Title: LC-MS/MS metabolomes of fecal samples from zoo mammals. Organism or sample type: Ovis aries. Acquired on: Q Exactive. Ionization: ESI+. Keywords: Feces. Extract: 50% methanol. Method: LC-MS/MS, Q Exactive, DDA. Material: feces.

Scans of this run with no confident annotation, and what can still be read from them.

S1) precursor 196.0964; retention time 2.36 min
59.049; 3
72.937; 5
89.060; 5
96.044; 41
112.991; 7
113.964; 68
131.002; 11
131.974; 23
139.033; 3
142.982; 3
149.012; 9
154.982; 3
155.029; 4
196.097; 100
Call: Tentative composition C10H14NO3+. This spectrum alone may not be enough to confirm it.

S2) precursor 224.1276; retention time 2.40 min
58.065; 10 <C3H8N+ loss of C9H10O3>
93.070; 12 <C7H9+ loss of C5H9NO3>
108.044; 10 <C6H6NO+ loss of C6H12O2>
113.964; 22
120.081; 59 <C8H10N+ loss of C4H8O3>
121.065; 14 <C8H9O+ loss of C4H9NO2>
121.084; 11
141.921; 13
141.959; 25
149.012; 11
159.969; 27
165.055; 45 <C9H9O3+ loss of C3H9N>
182.950; 10
224.128; 100 <precursor>
Call: Tentative composition C12H18NO3+. (p = 0.82)

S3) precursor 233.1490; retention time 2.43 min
56.050; 7 <C3H6N+ loss of C7H15NO4>
58.065; 3
74.060; 100 <C3H8NO+ loss of C7H13NO3>
84.044; 2
86.096; 13 <C5H12N+ loss of C5H9NO4>
101.071; 3
132.102; 29 <C6H14NO2+ loss of C4H7NO2>
151.977; 2
164.984; 2
169.133; 3
187.144; 15 <C9H19N2O2+ loss of CH2O2>
192.979; 2
215.138; 3
233.149; 6 <precursor>
Call: C10H21N2O4+; most likely C10H20N2O4 as [M+H]+. No structure assigned. (p = 0.99).
Ranked candidates for C10H20N2O4 [M+H]+: Threonylleucine, CC(C)CC(NC(=O)C(N)C(C)O)C(=O)O 0.30; Thr-Ile, CCC(C)C(NC(=O)C(N)C(C)O)C(=O)O 0.10; other 0.60

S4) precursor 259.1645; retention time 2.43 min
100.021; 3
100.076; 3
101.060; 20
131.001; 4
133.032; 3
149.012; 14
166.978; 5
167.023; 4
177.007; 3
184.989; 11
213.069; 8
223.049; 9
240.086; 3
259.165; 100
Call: Tentative composition C12H23N2O4+. Another ion of the same compound would help confirm this.

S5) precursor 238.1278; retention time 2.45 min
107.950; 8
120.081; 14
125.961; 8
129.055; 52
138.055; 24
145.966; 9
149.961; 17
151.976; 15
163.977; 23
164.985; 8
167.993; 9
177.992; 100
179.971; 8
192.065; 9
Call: Tentative composition C9H20NO6+. Another ion of the same compound would help confirm this. Some main peaks are unassigned, so the spectrum may be mixed.

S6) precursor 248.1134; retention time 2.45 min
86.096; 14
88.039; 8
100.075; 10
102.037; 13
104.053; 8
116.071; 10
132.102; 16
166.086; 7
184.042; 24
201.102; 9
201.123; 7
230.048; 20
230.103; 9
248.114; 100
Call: Neutral losses: H2O to 230.103. By mass alone: 132.102 C6H14NO2+, 116.071 C5H10NO2+, 100.075 C5H10NO+, 88.039 C3H6NO2+, 86.096 C5H12N+. Possible markers: 86.096 (leucine or isoleucine immonium).

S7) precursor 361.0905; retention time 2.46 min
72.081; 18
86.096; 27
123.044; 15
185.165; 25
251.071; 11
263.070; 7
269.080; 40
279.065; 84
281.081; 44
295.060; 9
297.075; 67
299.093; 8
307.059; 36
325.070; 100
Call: Neutral losses: 2 H2O to 325.070, 3 H2O to 307.059, CH2O2 + H2O to 297.075. By mass alone: 123.044 C7H7O2+, 86.096 C5H12N+, 72.081 C4H10N+. Possible markers: 86.096 (leucine or isoleucine immonium).

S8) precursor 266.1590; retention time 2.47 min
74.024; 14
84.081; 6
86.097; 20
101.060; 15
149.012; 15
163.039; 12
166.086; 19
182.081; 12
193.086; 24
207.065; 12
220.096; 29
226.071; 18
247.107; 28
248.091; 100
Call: Tentative composition C11H24NO6+. Another ion of the same compound would help confirm this.

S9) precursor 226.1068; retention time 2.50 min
55.055; 14 <C4H7+ loss of C7H9NO4>
83.049; 9 <C5H7O+ loss of C6H9NO3>
98.060; 17 <C5H8NO+ loss of C6H8O3>
101.060; 43 <C5H9O2+ loss of C6H7NO2>
126.055; 44 <C6H8NO2+ loss of C5H8O2>
136.076; 12 <C8H10NO+ loss of C3H6O3>
143.919; 8
153.066; 21
171.076; 49
180.065; 9 <C9H10NO3+ loss of C2H6O>
182.081; 40 <C9H12NO3+ loss of C2H4O>
198.112; 9 <C10H16NO3+ loss of CO>
208.096; 11 <C11H14NO3+ loss of H2O>
226.107; 100 <precursor>
Call: C11H16NO4+; most likely C11H15NO4 as [M+H]+. No structure assigned. A better scan would help confirm this. (p = 0.85)

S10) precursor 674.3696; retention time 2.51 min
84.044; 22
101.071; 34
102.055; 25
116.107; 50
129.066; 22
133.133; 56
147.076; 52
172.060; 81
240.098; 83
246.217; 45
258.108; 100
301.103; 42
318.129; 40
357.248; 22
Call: By mass alone: 147.076 C5H11N2O3+, 133.133 C6H17N2O+, 129.066 C5H9N2O2+, 116.107 C6H14NO+, 102.055 C4H8NO2+, 101.071 C4H9N2O+, 84.044 C4H6NO+. Possible markers: 84.044 (glutamate or glutamine fragment).

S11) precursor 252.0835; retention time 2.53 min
86.096; 7 <C5H12N+ loss of C5H3NaO5>
104.107; 21
134.096; 100 <C9H12N+ loss of CH3NaO5>
135.044; 5 <C8H7O2+ loss of C2H8NNaO3>
135.100; 15
136.062; 9
188.106; 4
193.086; 10
206.081; 5
206.117; 9
233.092; 5
234.076; 6
234.112; 10
252.084; 80 <precursor>
Call: C10H15NNaO5+; most likely C10H15NO5 as [M+Na]+. No structure assigned. Class: Carboxylic acids and derivatives. Another ion of the same compound would help confirm this. (p = 0.87)

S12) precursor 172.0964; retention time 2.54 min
110.060; 100 <C6H8NO+ loss of C2H6O2>
111.080; 6 <C7H11O+ loss of CH3NO2>
112.076; 4
126.091; 12 <C7H12NO+ loss of CH2O2>
130.008; 5
130.966; 10
131.001; 11
131.930; 8
148.018; 5
148.977; 17
149.012; 16
149.940; 14
154.086; 94 <C8H12NO2+ loss of H2O>
172.097; 34 <precursor>
Call: C8H14NO3+; most likely C8H13NO3 as [M+H]+. No structure assigned. (p = 0.78)

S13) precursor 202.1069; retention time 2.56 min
100.076; 3
112.076; 33 <C6H10NO+ loss of C3H6O3>
128.070; 3
133.034; 9
138.091; 3
138.128; 5
149.013; 3
151.045; 3
156.102; 100 <C8H14NO2+ loss of CH2O2>
161.029; 57
166.086; 3
179.040; 4
184.097; 14 <C9H14NO3+ loss of H2O>
202.107; 8 <precursor>
Call: C9H16NO4+; most likely C9H15NO4 as [M+H]+. No structure assigned. (p = 0.82)

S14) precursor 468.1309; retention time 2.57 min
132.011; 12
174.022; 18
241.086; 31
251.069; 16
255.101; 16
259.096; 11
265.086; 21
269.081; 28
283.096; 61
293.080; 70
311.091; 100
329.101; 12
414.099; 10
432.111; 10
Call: Formula candidates: C21H26NO9S+ (94% of fragment height). If right, neutral C21H25NO9S, [M+H]+. Under C21H26NO9S+: fragments: 432.111 C21H22NO7S+, 414.099 C21H20NO6S+, 329.101 C18H17O6+, 311.091 C18H15O5+, 293.080 C18H13O4+, 283.096 C17H15O4+, 269.081 C16H13O4+, 265.086 C17H13O3+, 259.096 C15H15O4+, 255.101 C16H15O3+, 251.069 C16H11O3+, 241.086 C15H13O3+, 174.022 C6H8NO3S+, 132.011 C4H6NO2S+.

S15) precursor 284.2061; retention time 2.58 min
70.065; 6
89.060; 100 <C4H9O2+ loss of C8H21NO4>
100.076; 11
101.060; 19 <C5H9O2+ loss of C7H21NO4>
118.086; 64
133.086; 86 <C6H13O3+ loss of C6H17NO3>
149.024; 6
151.097; 7 <C6H15O4+ loss of C6H15NO2>
167.034; 35
177.112; 12
238.107; 7
239.149; 51 <C10H23O6+ loss of C2H7N>
263.071; 12
266.102; 19
Call: The ion is C12H30NO6+. Class: Organooxygen compounds. A better scan would help confirm this. (p = 0.96)

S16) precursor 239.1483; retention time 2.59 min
89.060; 100 <C4H9O2+ loss of C6H14O4>
100.076; 9
105.034; 4 <C7H5O+ loss of C3H18O5>
133.086; 32 <C6H13O3+ loss of C4H10O3>
149.961; 4
151.977; 4
163.075; 4
177.992; 16
180.066; 5
192.066; 4
193.061; 9
193.134; 6
198.076; 4
221.093; 5
Call: Likely pentaethylene glycol, OCCOCCOCCOCCOCCO or a close isomer (C10H22O6, [M+H]+). Class: Organooxygen compounds. (p = 0.72).
Ranked candidates for C10H22O6 [M+H]+: pentaethylene glycol, OCCOCCOCCOCCOCCO 0.43; other 0.57

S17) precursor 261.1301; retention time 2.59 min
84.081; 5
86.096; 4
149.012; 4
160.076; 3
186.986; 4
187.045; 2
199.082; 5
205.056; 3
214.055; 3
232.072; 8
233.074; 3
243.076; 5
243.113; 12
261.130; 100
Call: No annotation.

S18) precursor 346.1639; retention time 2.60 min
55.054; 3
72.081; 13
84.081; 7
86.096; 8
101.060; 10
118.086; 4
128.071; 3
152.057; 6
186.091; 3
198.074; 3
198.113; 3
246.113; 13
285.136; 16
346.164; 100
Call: Formula candidates: C19H24NO5+ (84% of fragment height). Under C19H24NO5+: fragments: 246.113 C14H16NO3+, 198.113 C10H16NO3+, 186.091 C12H12NO+, 128.071 C6H10NO2+, 118.086 C5H12NO2+, 101.060 C5H9O2+, 86.096 C5H12N+, 84.081 C5H10N+, 72.081 C4H10N+, 55.054 C4H7+.

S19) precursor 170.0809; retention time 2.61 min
88.968; 3
92.049; 3
97.008; 3
110.060; 5 <C6H8NO+ loss of C2H4O2>
113.964; 4
120.024; 3
124.076; 32 <C7H10NO+ loss of CH2O2>
128.951; 15
130.008; 7
146.961; 9
146.974; 11
148.018; 8
152.071; 100 <C8H10NO2+ loss of H2O>
164.985; 3
Call: C8H12NO3+; most likely C8H11NO3 as [M+H]+. No structure assigned. (p = 0.80)

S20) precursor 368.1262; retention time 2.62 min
106.065; 100 <C7H8N+>
128.053; 15 <C6H10NS+>
134.060; 16 <C8H8NO+>
147.092; 34 <C9H11N2+>
151.087; 20 <C8H11N2O+>
160.043; 50 <C6H10NO2S+>
174.058; 69 <C7H12NO2S+ loss of C9H10N2O3>
175.087; 58 <C10H11N2O+ loss of C6H11NO4S>
189.069; 43
261.106; 20 <C14H17N2OS+ loss of C2H5NO4>
279.117; 25 <C14H19N2O2S+ loss of C2H3NO3>
307.111; 46 <C15H19N2O3S+ loss of CH3NO2>
313.081; 15
331.092; 42
Call: Tentatively CC1(C)SC(C(NC(=O)C(N)c2ccccc2)C(=O)O)NC1C(=O)O or a related isomer (C16H21N3O5S, [M+H]+). Class: Carboxylic acids and derivatives. (p = 0.59).
Ranked candidates for C16H21N3O5S [M+H]+: CC1(C)SC(C(NC(=O)C(N)c2ccccc2)C(=O)O)NC1C(=O)O 0.59; other 0.41

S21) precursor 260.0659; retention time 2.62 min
84.081; 5
86.096; 12
121.065; 5
123.044; 7 <C7H7O2+ loss of C5H3N3O2>
132.102; 8
147.113; 5
149.012; 5
149.060; 14 <C9H9O2+ loss of C3HN3O2>
189.123; 9
198.066; 5 <C11H8N3O+ loss of CH2O3>
214.060; 11 <C11H8N3O2+ loss of CH2O2>
232.072; 100 <C11H10N3O3+ loss of CO>
242.055; 5 <C12H8N3O3+ loss of H2O>
260.066; 85 <precursor>
Call: Tentative composition C12H10N3O4+. (p = 0.68)

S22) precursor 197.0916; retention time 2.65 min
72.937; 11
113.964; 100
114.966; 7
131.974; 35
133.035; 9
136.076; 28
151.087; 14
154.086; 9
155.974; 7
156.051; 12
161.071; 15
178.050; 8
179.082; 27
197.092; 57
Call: Tentative composition C9H13N2O3+. May be an in-source fragment. Some main peaks are unassigned, so the spectrum may be mixed.

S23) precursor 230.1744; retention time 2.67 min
70.065; 3 <C4H8N+ loss of C8H16O3>
86.096; 6 <C5H12N+ loss of C7H12O3>
116.071; 10 <C5H10NO2+ loss of C7H14O>
164.985; 5
184.097; 1
188.001; 1
194.081; 1
194.154; 16 <C12H20NO+ loss of 2 H2O>
199.008; 2
209.060; 5
212.092; 2
212.129; 2
212.164; 24 <C12H22NO2+ loss of H2O>
230.175; 100 <precursor>
Call: Tentative composition C12H24NO3+. (p = 0.69).
Ranked candidates for C12H23NO3 [M+H]+: CC1NC(CCCCCC(=O)O)CCC1O 0.11; other 0.89

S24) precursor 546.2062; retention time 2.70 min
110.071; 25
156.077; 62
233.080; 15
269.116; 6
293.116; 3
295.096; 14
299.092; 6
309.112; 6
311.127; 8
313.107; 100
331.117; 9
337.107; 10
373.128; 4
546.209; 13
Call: Formula candidates: C26H32N3O10+ (100% of fragment height); C27H36N3O5S2+ (100% of fragment height). By mass alone: 156.077 C6H10N3O2+, 110.071 C5H8N3+. Possible markers: 110.071 (histidine immonium).

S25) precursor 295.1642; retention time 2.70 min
84.044; 17 <C4H6NO+>
86.096; 100 <C5H12N+>
120.081; 38 <C8H10N+ loss of C7H13NO4>
136.076; 10 <C8H10NO+ loss of C7H13NO3>
165.054; 6 <C9H9O3+ loss of C6H14N2O>
166.086; 49 <C9H12NO2+ loss of C6H11NO2>
182.081; 13 <C9H12NO3+ loss of C6H11NO>
231.113; 32 <C13H15N2O2+ loss of C2H8O2>
249.091; 11
253.086; 14
263.102; 33
277.085; 9
277.118; 11
295.165; 40 <precursor>
Call: Tentatively H-Leu-Tyr-OH, CC(C)CC(N)C(=O)NC(Cc1ccc(O)cc1)C(=O)O or a related isomer (C15H22N2O4, [M+H]+). Class: Carboxylic acids and derivatives. (p = 0.53).
Ranked candidates for C15H22N2O4 [M+H]+: H-Leu-Tyr-OH, CC(C)CC(N)C(=O)NC(Cc1ccc(O)cc1)C(=O)O 0.53; Ile-Tyr, CCC(C)C(N)C(=O)NC(Cc1ccc(O)cc1)C(=O)O 0.11; other 0.36

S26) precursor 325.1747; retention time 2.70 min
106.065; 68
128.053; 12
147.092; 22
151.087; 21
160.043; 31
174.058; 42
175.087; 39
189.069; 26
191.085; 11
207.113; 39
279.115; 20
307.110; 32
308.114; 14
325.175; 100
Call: By mass alone: 151.087 C8H11N2O+, 147.092 C9H11N2+, 106.065 C7H8N+.

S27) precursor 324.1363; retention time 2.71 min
106.065; 100 <C7H8N+ (*C(N)c1ccccc1)>
128.053; 16 <C6H10NS+ loss of C9H12N2O3>
134.060; 17 <C8H8NO+ (*C(=O)C(N)c1ccccc1)>
147.092; 37 <C9H11N2+ loss of C6H11NO3S>
151.087; 31 <C8H11N2O+ (*NC(=O)C(N)c1ccccc1)>
160.043; 48 <C6H10NO2S+ (*C1NC(C(=O)O)C(C)(C)S1)>
174.058; 68 <C7H12NO2S+ (*CC1NC(C(=O)O)C(C)(C)S1)>
175.086; 67 <C10H11N2O+ loss of C5H11NO2S>
189.069; 50 <C7H13N2O2S+ (*NCC1NC(C(=O)O)C(C)(C)S1)>
191.085; 19 <C7H15N2O2S+ (*NCC1NC(C(=O)O)C(C)(C)S1)>
261.105; 22 <C14H17N2OS+ loss of CH5NO2>
279.116; 36 <C14H19N2O2S+ loss of CH3NO>
307.110; 68 <C15H19N2O3S+ loss of NH3>
324.138; 29 <precursor>
Call: [M+H]+ of C15H21N3O3S, probably CC1(C)SC(CNC(=O)C(N)c2ccccc2)NC1C(=O)O. Class: Carboxylic acids and derivatives. (p = 0.71).
Ranked candidates for C15H21N3O3S [M+H]+: CC1(C)SC(CNC(=O)C(N)c2ccccc2)NC1C(=O)O 0.71; other 0.29

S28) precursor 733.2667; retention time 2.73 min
239.070; 2
249.091; 6 <C17H13O2+>
253.086; 7 <C16H13O3+>
257.081; 2
267.102; 6 <C17H15O3+>
271.096; 6 <C16H15O4+>
275.091; 5 <C15H15O5+>
277.086; 3
285.111; 3
289.106; 2
295.096; 53 <C18H15O4+>
313.107; 53 <C18H17O5+>
331.117; 100 <C18H19O6+>
349.128; 9 <C18H21O7+>
Call: Tentative composition C36H45O16+. (p = 0.73).
Ranked candidates for C18H22O8 [2M+H]+: 2-[[4-(2,4-dicarboxybutyl)phenyl]methyl]pentanedioic acid, O=C(O)CCC(Cc1ccc(CC(CCC(=O)O)C(=O)O)cc1)C(=O)O 0.07; COc1cc(O)c2c(c1)C1=CC(O)(CC(O)CO)C(O)CC1(C)OC2=O (in silico) 0.06; 3-[2,3,4-tris(2-carboxyethyl)phenyl]propanoic acid, O=C(O)CCc1ccc(CCC(=O)O)c(CCC(=O)O)c1CCC(=O)O 0.03; other 0.84

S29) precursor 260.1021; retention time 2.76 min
100.075; 4 <C5H10NO+ loss of C8H4N2O2>
113.071; 4 <C5H9N2O+ loss of C8H5NO2>
120.044; 31 <C7H6NO+ loss of C6H8N2O2>
131.002; 3
132.044; 6 <C8H6NO+ loss of C5H8N2O2>
134.060; 3
141.066; 100 <C6H9N2O2+ loss of C7H5NO>
149.012; 7
158.060; 5 <C10H8NO+ loss of C3H6N2O2>
214.053; 22
217.098; 4
223.048; 3
232.108; 63 <C12H14N3O2+ loss of CO>
260.102; 84 <precursor>
Call: Tentative composition C13H14N3O3+. (p = 0.60)
